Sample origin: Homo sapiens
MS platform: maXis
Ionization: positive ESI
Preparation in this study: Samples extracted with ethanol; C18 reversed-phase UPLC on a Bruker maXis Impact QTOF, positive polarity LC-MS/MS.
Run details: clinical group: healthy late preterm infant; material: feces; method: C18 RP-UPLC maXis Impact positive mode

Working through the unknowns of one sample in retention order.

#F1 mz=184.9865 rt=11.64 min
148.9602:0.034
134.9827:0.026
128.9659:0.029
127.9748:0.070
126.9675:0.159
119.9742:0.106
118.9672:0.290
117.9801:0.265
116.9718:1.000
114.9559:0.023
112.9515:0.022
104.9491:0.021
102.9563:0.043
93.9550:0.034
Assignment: Reads as inorganic or metal-containing ion.

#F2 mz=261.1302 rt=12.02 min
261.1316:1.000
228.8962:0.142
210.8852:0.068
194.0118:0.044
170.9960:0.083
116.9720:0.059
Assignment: Reads as inorganic or metal-containing ion. A better scan would help confirm this.

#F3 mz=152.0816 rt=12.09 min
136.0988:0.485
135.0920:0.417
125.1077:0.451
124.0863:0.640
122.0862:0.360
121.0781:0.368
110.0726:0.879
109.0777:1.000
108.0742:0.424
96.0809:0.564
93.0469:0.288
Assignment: Losses from the precursor: CO to 124.0863. Assigned ions: 124.0863 C6H10N3+, 109.0777 C6H9N2+, 96.0809 C6H10N+. Likely formula C7H9N3O ([M+H]+, ion C7H10N3O+).

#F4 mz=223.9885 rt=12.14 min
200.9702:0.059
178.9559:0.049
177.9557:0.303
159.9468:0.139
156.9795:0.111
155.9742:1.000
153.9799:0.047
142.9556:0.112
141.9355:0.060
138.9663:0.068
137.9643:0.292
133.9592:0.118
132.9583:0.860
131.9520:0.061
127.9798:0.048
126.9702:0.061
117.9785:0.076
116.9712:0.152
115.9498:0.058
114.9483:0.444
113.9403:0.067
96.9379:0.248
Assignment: Reads as inorganic or metal-containing ion.

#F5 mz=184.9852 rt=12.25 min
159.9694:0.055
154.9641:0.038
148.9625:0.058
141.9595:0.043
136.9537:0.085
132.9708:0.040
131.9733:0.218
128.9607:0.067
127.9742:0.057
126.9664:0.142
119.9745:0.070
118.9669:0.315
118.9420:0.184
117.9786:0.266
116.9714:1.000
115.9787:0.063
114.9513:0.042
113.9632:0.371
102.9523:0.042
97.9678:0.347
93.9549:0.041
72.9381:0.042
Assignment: Reads as inorganic or metal-containing ion.

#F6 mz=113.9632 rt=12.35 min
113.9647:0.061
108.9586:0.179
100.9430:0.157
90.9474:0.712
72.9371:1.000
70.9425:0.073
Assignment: Reads as inorganic or metal-containing ion.

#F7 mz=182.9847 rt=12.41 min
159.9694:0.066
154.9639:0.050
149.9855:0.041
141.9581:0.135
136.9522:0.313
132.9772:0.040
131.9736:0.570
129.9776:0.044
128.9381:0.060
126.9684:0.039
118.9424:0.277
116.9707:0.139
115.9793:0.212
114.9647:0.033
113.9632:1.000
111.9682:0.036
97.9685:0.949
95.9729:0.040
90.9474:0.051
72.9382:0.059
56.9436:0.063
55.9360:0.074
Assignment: Reads as inorganic or metal-containing ion.

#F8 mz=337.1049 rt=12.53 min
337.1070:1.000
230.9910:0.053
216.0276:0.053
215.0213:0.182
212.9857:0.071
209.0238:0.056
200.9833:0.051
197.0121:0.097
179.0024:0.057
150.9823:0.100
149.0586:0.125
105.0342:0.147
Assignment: Best ion formula, uncertain: C18H18NaO5+. A better scan would help confirm this.
